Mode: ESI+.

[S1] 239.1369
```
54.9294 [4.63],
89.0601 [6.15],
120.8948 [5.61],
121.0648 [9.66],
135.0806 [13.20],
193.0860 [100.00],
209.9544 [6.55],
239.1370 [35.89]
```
Best ion formula, uncertain: C10H20N2NaO3+. This ion alone may not settle the call. Much of the strong signal is not assigned to this ion. Eluted at 2.0 min.

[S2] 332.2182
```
72.0811 [7.64] (C4H10N+),
73.0255 [3.78],
74.0604 [5.78] (C3H8NO+),
84.0811 [5.69] (C5H10N+),
86.0967 [17.43] (C5H12N+),
100.0083 [3.95],
101.0709 [14.90] (C4H9N2O+),
128.1072 [5.57] (C7H14NO+),
129.1027 [4.37] (C6H13N2O+),
173.1286 [100.00] (C8H17N2O2+),
174.1316 [6.07],
187.1423 [5.58],
201.1232 [20.37] (C9H17N2O3+),
305.8838 [4.02]
```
C15H30N3O5+; most likely C15H29N3O5 as [M+H]+. No structure assigned. Likely class: Carboxylic acids and derivatives. Eluted at 2.1 min.
Candidates for C15H29N3O5 [M+H]+, with the chance of each: Thr-Val-Leu, CC(C)CC(NC(=O)C(NC(=O)C(N)C(C)O)C(C)C)C(=O)O: 0.21; Thr-Val-Ile, CCC(C)C(NC(=O)C(NC(=O)C(N)C(C)O)C(C)C)C(=O)O: 0.09; something else: 0.70

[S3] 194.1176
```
58.0656 [15.56] (C3H8N+),
71.9521 [1.67],
107.0492 [3.30] (C7H7O+ (loss of C4H9NO)),
111.9686 [3.23],
135.0441 [63.09] (C8H7O2+ (loss of C3H9N)),
136.0477 [3.38],
170.9734 [1.68],
194.1177 [100.00] (C11H16NO2+ precursor)
```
[M]+ of C11H16NO2; a weak lead is (4-carboxyphenyl)methyl-trimethylazanium, C[N+](C)(C)Cc1ccc(C(=O)O)cc1 or something close to it. Eluted at 2.1 min.
Candidates for C11H16NO2 [M]+, with the chance of each: (4-carboxyphenyl)methyl-trimethylazanium, C[N+](C)(C)Cc1ccc(C(=O)O)cc1: 0.48; (3-carboxyphenyl)methyl-trimethylazanium, C[N+](C)(C)Cc1cccc(C(=O)O)c1: 0.06; something else: 0.46

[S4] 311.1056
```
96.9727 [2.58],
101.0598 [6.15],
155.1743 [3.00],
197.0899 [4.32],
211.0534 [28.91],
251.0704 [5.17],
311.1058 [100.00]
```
Fragments with one fitting formula: 101.0598 C5H9O2+. Formula candidates: C14H19N2O4S+, score 0.11. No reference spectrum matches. Eluted at 2.1 min.

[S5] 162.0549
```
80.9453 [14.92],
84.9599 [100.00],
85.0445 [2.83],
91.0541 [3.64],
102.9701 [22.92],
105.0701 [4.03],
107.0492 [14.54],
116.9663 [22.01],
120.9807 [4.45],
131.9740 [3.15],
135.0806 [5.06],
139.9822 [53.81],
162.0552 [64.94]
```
Probably not a sample metabolite as such: magnesium adduct ion, MgC3H12N3OS+. Eluted at 2.1 min.

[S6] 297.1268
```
84.9599 [3.11],
86.0967 [2.97],
120.0809 [100.00] (C8H10N+),
121.0843 [3.78],
122.9980 [2.80],
149.0602 [2.65],
150.0589 [4.14] (C5H12NO2S+),
158.9280 [2.71],
173.1503 [2.64],
232.9284 [16.43],
250.9384 [16.58],
297.1292 [17.88] (C14H21N2O3S+ precursor)
```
Likely H-Phe-Met-OH, CSCCC(NC(=O)C(N)Cc1ccccc1)C(=O)O or a close isomer (C14H20N2O3S, [M+H]+). Likely class: Carboxylic acids and derivatives. Eluted at 2.2 min.
Candidates for C14H20N2O3S [M+H]+, with the chance of each: H-Phe-Met-OH, CSCCC(NC(=O)C(N)Cc1ccccc1)C(=O)O: 0.74; something else: 0.26

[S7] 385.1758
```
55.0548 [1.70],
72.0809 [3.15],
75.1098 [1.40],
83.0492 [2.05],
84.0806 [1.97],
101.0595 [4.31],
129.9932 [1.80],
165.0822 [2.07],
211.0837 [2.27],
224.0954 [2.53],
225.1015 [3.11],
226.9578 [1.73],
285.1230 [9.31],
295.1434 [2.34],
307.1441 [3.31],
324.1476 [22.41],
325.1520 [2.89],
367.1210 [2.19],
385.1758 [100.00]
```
Formula candidates: C21H25N2O5+, score 0.86. If right, neutral C21H24N2O5, [M+H]+. If C21H25N2O5+: fragments: 307.1441 C19H19N2O2+, 295.1434 C18H19N2O2+, 285.1230 C16H17N2O3+, 225.1015 C14H13N2O+, 101.0595 C5H9O2+, 84.0806 C5H10N+, 83.0492 C5H7O+, 72.0809 C4H10N+, 55.0548 C4H7+. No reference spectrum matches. Eluted at 2.2 min.

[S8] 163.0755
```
55.0183 [5.31] (C3H3O+),
79.0543 [8.83] (C6H7+ (loss of C4H4O2)),
80.9452 [18.53],
82.0140 [4.02],
84.9599 [47.46],
91.0543 [17.66] (C7H7+ (loss of C3H4O2)),
93.0702 [7.04] (C7H9+ (loss of C3H2O2)),
102.9702 [4.15],
103.0544 [3.92] (C8H7+ (loss of C2H4O2)),
104.8752 [3.68],
105.9485 [3.62],
107.0492 [68.80] (C7H7O+ (loss of C3H4O)),
107.0857 [4.93] (C8H11+ (loss of C2O2)),
116.9663 [27.93],
117.0697 [38.28] (C9H9+ (loss of CH2O2)),
121.0651 [17.74] (C8H9O+ (loss of C2H2O)),
135.0807 [51.03] (C9H11O+ (loss of CO)),
136.0758 [5.89],
139.9823 [79.00],
140.0298 [4.48],
145.0649 [23.85] (C10H9O+ (loss of H2O)),
163.0754 [100.00] (C10H11O2+ precursor)
```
The ion is C10H11O2+. Eluted at 2.2 min.

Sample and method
Sample origin: Rattus norvegicus
MS platform: Q Exactive
Study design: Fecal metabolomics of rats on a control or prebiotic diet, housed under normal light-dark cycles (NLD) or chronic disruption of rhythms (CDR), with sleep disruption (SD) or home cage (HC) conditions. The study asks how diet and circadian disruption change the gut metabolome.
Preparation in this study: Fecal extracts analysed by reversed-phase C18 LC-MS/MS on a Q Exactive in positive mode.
Sample: material: feces; treatment: prebiotic diet
Study: ONR Primary - Rat - fecal
